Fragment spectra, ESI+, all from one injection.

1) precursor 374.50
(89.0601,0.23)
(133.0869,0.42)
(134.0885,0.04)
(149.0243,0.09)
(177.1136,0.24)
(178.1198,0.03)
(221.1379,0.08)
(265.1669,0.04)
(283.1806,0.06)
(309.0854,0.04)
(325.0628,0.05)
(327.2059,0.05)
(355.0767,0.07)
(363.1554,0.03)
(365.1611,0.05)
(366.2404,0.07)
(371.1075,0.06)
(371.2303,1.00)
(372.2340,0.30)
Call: Reads as siloxane background ion. A better scan would help confirm this. Elutes at 443 s.

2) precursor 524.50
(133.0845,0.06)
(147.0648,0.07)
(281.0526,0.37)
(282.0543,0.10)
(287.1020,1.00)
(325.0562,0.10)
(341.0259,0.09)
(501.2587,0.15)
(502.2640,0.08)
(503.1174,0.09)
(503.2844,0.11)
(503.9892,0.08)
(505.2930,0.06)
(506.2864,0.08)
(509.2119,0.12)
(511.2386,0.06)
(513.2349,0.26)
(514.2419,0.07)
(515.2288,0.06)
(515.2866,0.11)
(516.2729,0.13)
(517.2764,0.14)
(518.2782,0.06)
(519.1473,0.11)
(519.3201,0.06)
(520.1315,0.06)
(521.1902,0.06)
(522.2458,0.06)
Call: Reads as siloxane background ion. A better scan would help confirm this. Elutes at 443 s.

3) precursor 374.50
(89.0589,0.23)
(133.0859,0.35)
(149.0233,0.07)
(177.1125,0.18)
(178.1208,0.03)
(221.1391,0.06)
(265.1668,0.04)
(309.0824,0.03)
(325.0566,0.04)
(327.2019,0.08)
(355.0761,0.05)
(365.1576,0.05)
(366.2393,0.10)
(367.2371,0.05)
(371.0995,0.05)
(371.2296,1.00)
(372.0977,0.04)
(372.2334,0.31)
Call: Reads as siloxane background ion. A better scan would help confirm this. Elutes at 444 s.

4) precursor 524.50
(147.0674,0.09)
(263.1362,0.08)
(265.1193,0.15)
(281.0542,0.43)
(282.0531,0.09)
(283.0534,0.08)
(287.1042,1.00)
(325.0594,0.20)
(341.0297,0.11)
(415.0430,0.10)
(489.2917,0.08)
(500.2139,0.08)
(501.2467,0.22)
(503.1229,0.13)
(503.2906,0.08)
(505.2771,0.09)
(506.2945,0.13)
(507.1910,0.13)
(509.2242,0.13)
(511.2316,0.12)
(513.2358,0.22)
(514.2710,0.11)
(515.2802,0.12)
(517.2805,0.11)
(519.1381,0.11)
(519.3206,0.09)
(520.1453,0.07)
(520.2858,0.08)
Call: Reads as siloxane background ion. A better scan would help confirm this. Elutes at 444 s.

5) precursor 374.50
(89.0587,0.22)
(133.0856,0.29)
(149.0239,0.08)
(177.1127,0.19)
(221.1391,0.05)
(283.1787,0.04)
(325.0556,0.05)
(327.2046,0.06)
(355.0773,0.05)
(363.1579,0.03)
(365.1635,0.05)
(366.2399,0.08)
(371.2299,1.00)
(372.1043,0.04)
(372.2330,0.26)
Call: Reads as siloxane background ion. A better scan would help confirm this. Elutes at 445 s.

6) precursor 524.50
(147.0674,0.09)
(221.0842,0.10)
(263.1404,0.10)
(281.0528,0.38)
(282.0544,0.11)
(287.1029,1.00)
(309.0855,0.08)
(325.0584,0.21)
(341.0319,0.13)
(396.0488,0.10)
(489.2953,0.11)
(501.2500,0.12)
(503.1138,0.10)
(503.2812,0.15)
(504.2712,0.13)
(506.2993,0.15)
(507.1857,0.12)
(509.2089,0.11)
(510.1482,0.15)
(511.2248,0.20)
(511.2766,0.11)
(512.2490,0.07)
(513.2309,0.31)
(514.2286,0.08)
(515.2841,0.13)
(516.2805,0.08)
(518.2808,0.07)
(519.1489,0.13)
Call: Reads as siloxane background ion. A better scan would help confirm this. Elutes at 445 s.

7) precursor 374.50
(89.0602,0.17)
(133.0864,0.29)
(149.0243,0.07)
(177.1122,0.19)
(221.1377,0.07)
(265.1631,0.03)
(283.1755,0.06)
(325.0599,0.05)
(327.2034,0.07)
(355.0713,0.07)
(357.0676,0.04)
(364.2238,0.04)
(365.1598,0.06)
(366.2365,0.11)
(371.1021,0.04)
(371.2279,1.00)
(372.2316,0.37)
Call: Reads as siloxane background ion. A better scan would help confirm this. Elutes at 445 s.

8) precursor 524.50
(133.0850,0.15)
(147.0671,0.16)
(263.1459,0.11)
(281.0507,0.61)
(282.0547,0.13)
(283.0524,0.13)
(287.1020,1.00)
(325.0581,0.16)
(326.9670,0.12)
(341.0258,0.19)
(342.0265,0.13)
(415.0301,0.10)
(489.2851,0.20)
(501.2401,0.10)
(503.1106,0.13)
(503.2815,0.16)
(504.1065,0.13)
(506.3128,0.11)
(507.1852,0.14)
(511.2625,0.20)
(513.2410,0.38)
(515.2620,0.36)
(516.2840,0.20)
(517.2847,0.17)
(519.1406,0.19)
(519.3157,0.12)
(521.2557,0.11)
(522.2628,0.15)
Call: Reads as siloxane background ion. A better scan would help confirm this. Elutes at 445 s.

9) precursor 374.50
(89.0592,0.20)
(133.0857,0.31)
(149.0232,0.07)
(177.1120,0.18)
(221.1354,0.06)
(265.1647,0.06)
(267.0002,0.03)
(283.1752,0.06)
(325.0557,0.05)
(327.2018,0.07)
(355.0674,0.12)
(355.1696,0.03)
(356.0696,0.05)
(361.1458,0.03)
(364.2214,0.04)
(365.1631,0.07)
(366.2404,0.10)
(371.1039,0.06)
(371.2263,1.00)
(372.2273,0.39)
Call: Reads as siloxane background ion. A better scan would help confirm this. Elutes at 446 s.

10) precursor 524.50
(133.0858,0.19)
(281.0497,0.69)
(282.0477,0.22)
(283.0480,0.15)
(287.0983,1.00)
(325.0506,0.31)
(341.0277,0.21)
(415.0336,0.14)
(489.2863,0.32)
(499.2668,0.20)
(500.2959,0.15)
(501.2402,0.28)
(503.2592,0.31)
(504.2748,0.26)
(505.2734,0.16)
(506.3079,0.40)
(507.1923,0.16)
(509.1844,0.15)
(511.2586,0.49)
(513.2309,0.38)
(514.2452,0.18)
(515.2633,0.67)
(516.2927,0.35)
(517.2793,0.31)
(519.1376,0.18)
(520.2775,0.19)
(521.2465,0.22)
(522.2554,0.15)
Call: Reads as siloxane background ion. A better scan would help confirm this. Elutes at 446 s.

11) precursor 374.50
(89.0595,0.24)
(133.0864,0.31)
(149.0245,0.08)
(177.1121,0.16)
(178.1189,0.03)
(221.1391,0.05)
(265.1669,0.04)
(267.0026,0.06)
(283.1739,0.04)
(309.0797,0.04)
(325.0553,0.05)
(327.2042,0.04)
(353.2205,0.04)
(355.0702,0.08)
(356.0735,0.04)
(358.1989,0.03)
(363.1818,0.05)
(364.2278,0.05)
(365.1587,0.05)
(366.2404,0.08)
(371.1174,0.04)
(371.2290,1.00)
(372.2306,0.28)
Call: Reads as siloxane background ion. A better scan would help confirm this. Elutes at 447 s.

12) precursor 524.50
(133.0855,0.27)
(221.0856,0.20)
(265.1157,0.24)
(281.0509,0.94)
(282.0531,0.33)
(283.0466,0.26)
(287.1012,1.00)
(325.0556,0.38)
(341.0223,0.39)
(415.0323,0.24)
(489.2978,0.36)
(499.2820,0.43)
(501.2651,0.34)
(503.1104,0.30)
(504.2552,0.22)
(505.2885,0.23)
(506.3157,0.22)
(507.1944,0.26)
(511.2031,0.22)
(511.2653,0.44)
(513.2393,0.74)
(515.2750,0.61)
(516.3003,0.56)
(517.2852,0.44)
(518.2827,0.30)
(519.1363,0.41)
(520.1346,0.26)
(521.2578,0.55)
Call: Reads as siloxane background ion. A better scan would help confirm this. Elutes at 447 s.

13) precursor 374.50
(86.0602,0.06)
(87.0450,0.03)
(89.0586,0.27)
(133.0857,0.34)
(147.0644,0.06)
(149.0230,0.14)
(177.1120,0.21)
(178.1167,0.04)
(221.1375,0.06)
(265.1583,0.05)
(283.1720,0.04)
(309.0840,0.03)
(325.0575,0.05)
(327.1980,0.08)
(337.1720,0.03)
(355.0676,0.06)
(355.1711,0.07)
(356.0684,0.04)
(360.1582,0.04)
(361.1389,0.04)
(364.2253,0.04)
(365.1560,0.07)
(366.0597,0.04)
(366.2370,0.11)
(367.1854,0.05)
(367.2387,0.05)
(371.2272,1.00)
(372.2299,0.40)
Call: Reads as siloxane background ion. A better scan would help confirm this. Elutes at 447 s.

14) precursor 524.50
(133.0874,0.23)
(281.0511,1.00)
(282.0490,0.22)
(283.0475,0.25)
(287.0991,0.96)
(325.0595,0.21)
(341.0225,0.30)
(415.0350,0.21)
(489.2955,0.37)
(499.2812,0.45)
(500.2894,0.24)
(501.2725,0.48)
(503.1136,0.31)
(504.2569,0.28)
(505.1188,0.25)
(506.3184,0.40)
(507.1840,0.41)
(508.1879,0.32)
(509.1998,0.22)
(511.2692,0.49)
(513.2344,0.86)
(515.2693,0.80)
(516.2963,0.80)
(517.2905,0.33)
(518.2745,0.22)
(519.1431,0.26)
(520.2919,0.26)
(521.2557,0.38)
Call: Reads as siloxane background ion. A better scan would help confirm this. Elutes at 447 s.

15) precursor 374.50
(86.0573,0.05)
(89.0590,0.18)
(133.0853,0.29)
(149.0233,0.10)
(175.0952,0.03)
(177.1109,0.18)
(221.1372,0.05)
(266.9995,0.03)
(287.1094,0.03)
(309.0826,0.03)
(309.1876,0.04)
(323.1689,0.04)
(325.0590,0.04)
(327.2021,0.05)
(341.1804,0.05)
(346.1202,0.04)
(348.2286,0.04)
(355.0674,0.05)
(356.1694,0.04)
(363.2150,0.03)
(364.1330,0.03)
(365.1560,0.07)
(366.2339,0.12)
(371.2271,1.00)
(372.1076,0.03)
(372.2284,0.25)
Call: Reads as siloxane background ion. A better scan would help confirm this. Elutes at 448 s.

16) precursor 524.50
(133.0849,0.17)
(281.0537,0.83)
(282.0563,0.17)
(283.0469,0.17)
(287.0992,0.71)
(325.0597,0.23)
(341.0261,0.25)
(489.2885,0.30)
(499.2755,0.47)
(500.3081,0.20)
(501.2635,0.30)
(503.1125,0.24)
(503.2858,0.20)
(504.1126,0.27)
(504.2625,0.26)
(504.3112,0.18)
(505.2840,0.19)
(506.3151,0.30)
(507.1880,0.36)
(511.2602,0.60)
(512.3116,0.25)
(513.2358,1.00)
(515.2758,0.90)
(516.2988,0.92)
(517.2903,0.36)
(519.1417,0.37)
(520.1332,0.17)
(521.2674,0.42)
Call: Reads as siloxane background ion. A better scan would help confirm this. Elutes at 448 s.

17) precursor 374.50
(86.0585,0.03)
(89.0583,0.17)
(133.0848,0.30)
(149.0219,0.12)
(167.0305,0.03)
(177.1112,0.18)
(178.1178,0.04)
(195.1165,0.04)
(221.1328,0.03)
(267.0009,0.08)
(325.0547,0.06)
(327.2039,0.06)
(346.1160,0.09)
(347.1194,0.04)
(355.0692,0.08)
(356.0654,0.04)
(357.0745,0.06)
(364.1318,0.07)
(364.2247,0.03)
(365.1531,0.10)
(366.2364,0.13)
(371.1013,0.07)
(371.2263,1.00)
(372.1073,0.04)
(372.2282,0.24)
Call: Reads as siloxane background ion. A better scan would help confirm this. Elutes at 449 s.

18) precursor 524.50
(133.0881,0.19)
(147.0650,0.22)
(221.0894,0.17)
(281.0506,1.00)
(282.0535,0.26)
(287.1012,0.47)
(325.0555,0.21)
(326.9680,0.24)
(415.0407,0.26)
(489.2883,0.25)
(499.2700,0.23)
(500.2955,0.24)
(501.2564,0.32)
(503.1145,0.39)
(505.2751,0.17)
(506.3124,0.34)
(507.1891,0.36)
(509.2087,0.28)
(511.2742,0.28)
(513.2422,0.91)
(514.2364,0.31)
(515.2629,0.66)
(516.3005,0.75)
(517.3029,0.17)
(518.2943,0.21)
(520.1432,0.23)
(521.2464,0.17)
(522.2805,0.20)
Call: Reads as siloxane background ion. A better scan would help confirm this. Elutes at 449 s.

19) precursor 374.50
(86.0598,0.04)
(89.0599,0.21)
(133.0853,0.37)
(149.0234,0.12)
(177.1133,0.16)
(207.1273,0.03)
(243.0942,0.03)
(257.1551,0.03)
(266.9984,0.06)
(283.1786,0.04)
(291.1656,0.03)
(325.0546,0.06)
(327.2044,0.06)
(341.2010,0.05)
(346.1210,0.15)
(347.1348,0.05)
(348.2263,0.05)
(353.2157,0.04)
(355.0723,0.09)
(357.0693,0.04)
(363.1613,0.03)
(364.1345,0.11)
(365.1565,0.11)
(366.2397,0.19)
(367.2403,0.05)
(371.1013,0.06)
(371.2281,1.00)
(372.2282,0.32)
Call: Reads as siloxane background ion. A better scan would help confirm this. Elutes at 449 s.

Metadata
Species: Homo sapiens
MS platform: TripleTOF 5600+
Sample: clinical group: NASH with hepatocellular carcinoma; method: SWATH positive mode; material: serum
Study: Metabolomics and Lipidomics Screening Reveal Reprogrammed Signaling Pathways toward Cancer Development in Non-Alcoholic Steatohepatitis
